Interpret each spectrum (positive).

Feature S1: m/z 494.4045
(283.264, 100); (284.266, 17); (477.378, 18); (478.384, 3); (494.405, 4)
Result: Ion formula C26H56NO7+; adduct and structure open. Some main peaks are unassigned, so the spectrum may be mixed. Retention 456 s.

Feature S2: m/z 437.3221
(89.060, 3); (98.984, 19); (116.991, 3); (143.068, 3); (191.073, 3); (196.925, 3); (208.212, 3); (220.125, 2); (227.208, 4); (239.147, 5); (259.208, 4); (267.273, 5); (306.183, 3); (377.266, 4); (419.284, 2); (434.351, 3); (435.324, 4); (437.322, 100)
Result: Tentative composition C24H46NaO5+. Another ion of the same compound would help confirm this. Retention 466 s.

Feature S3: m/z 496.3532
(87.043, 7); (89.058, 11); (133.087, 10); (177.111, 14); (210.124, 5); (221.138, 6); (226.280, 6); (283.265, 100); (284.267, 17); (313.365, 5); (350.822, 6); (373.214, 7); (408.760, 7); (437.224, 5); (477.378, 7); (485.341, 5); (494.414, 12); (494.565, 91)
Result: Fragments with one fitting formula: 133.087 C6H13O3+, 87.043 C4H7O2+. No formula scored well. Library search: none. Retention 460 s.

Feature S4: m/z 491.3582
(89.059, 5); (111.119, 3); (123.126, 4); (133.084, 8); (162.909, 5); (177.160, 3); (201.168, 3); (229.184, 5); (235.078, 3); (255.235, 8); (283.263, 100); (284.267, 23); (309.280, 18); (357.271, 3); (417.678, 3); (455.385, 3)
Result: Tentatively CCCCCCCCCCCCCCCC(=O)OCCOCCOCCOCCOCC(=O)O or a related isomer (C26H50O8, [M+H]+). This scan alone may not settle the call. Retention 449 s.
Assigned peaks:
  283.263 C18H35O2+
  89.059 C4H9O2+
Structure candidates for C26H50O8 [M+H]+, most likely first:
  CCCCCCCCCCCCCCCC(=O)OCCOCCOCCOCCOCC(=O)O 67%
  none of these 33%

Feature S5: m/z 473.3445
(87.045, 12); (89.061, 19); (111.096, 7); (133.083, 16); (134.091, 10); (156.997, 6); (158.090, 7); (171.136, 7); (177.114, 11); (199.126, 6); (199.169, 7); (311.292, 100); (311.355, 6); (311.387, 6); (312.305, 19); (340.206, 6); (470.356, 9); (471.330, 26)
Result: Tentative composition C24H50NaO7+. Retention 475 s.
Assigned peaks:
  311.292 C20H39O2+ loss of C4H11NaO5
  199.169 C12H23O2+
  87.045 C4H7O2+
Structure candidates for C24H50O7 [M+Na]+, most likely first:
  Hexaethylene glycol monododecyl ether, CCCCCCCCCCCCOCCOCCOCCOCCOCCOCCO 38%
  none of these 62%

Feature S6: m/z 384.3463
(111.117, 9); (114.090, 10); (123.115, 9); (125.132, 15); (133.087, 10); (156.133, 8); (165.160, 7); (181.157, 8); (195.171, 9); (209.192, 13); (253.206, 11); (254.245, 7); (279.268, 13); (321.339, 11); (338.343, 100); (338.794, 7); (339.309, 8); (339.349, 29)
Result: Ion formula C23H46NO3+; adduct and structure open. This scan alone may not settle the call. Retention 462 s.

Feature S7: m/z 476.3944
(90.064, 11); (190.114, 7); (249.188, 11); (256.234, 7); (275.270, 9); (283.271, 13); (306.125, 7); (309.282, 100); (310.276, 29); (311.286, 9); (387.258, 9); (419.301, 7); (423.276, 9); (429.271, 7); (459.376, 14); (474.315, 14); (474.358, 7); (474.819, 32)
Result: C26H54NO6+; most likely C26H50O6 as [M+NH4]+. No structure assigned. Some main peaks are unassigned, so the spectrum may be mixed. Retention 463 s.

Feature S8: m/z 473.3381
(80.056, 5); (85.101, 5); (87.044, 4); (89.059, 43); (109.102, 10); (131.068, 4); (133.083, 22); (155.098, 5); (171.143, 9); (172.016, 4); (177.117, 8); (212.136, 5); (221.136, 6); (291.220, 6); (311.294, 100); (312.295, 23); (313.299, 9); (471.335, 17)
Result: Tentative composition C28H45N2O4+. This scan alone may not settle the call. Retention 476 s.
Assigned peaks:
  311.294 C20H39O2+ loss of C8H6N2O2
  87.044 C4H7O2+
  85.101 C6H13+

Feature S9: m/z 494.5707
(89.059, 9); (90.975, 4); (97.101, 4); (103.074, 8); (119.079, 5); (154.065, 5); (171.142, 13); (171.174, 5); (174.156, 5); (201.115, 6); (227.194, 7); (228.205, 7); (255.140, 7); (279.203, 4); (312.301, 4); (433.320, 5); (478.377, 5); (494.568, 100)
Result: Fragments with one fitting formula: 97.101 C7H13+, 89.059 C4H9O2+. No formula scored well. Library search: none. Retention 471 s.

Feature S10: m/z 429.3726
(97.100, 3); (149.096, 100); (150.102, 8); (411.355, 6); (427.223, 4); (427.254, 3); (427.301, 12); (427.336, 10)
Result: Ion formula C29H49O2+; adduct and structure open. This scan alone may not settle the call. Retention 460 s.
Assigned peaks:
  149.096 C10H13O+

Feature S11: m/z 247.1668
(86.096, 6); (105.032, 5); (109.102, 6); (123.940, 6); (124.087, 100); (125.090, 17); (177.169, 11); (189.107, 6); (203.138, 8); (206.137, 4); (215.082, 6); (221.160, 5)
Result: Tentative composition C12H19N6+. This scan alone may not settle the call. Retention 466 s.
Assigned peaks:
  124.087 C6H10N3+ loss of C6H9N3
  109.102 C8H13+ loss of C4H6N6
  86.096 C5H12N+ loss of C7H7N5

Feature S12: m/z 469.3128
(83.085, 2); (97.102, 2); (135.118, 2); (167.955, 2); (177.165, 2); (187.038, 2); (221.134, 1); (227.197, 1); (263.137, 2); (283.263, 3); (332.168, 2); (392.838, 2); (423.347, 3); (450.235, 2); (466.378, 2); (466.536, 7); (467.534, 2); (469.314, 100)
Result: Tentative composition C26H45O7+. This scan alone may not settle the call. Retention 452 s.

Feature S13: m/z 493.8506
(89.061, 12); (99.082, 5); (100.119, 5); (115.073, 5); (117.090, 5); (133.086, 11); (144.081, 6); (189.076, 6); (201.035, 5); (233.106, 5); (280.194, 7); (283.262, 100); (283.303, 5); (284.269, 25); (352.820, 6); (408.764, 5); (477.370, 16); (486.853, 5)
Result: Fragments with one fitting formula: 144.081 C10H10N+, 133.086 C6H13O3+. No formula scored well. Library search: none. Retention 460 s.

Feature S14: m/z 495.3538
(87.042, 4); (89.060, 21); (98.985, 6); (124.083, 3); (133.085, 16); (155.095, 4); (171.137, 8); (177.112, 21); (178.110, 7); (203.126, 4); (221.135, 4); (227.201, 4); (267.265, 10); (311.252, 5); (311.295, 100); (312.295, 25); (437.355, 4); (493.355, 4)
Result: Tentative composition C24H52N2O6P+. This scan alone may not settle the call. Retention 474 s.
Assigned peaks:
  311.295 C20H39O2+ loss of C4H13N2O4P
  227.201 C14H27O2+
  171.137 C10H19O2+
  98.985 H4O4P+

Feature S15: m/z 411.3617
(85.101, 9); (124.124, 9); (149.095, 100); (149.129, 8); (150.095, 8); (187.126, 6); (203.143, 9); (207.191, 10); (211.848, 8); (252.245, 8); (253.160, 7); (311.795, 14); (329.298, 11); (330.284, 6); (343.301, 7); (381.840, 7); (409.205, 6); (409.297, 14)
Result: Tentative composition C29H47O+. Retention 460 s.
Assigned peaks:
  343.301 C24H39O+ loss of C5H8
  203.143 C14H19O+
  149.095 C10H13O+
  85.101 C6H13+
Structure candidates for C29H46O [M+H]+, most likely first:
  Stigmasta-4,6-dien-3-one, CCC(CCC(C)C1CCC2C3C=CC4=CC(=O)CCC4(C)C3CCC12C)C(C)C 9%
  CC(C)CCCC(C)C1CCC2C3CCC4=CC(=O)C5(CC5)CC4(C)C3CCC12C 3%
  none of these 88%

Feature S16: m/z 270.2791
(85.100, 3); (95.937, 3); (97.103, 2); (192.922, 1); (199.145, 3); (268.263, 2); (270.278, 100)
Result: Tentative composition C17H36NO+. Retention 457 s.

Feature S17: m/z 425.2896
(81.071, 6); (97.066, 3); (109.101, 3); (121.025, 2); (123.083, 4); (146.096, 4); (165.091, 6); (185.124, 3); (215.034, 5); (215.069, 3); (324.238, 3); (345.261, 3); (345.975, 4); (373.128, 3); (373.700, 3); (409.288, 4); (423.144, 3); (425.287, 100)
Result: Tentative composition C22H42NaO6+. This scan alone may not settle the call. Retention 449 s.

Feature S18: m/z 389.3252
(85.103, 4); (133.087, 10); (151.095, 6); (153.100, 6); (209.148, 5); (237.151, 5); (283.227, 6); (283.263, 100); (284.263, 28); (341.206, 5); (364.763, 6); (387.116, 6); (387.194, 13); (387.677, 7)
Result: Candidate ion formulas, none certain: C22H45O5+, score 0.09. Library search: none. Retention 459 s.

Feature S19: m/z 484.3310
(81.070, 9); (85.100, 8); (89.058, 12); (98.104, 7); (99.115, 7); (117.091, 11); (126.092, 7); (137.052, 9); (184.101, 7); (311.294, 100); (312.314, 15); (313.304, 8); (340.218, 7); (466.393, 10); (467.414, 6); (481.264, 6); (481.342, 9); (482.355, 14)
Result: Fragments with one fitting formula: 126.092 C7H12NO+, 81.070 C6H9+. No formula scored well. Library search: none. Retention 476 s.

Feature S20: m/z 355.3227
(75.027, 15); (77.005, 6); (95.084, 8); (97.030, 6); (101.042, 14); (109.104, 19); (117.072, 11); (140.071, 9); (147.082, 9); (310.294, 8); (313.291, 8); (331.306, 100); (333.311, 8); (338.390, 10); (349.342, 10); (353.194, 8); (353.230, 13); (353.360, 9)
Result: Fragments with one fitting formula: 140.071 C7H10NO2+. No formula scored well. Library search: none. Retention 465 s.

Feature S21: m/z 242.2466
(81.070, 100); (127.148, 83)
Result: Ion formula C15H32NO+; adduct and structure open. This scan alone may not settle the call. Retention 453 s.
Assigned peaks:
  127.148 C9H19+ loss of C6H13NO
  81.070 C6H9+ loss of C9H23NO

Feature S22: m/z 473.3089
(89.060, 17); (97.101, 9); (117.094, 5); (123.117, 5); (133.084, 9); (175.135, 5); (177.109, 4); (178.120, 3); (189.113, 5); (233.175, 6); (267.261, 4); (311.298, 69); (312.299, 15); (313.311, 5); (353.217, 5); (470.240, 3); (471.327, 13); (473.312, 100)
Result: Tentative composition C25H45O8+. This scan alone may not settle the call. Retention 477 s.

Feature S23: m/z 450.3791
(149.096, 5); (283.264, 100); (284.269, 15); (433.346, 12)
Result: Ion formula C24H52NO6+; adduct and structure open. Some main peaks are unassigned, so the spectrum may be mixed. Retention 457 s.

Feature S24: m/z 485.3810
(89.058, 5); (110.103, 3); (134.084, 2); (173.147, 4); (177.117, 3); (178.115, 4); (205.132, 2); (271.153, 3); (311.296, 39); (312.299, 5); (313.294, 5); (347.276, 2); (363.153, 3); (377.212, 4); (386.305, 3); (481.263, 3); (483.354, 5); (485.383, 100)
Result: Tentative composition C28H53O6+. This scan alone may not settle the call. Retention 477 s.

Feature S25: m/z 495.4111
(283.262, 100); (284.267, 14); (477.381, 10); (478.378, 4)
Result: Tentative composition C26H56NO7+. What was isolated is the M+1 isotope of that ion. Retention 454 s.

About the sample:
Species: Homo sapiens
Acquired on: maXis
Study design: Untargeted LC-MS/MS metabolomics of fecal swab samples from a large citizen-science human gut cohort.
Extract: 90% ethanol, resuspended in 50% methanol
Material: feces
Dataset: AmericanGut3K dataset
Keywords: Fecal
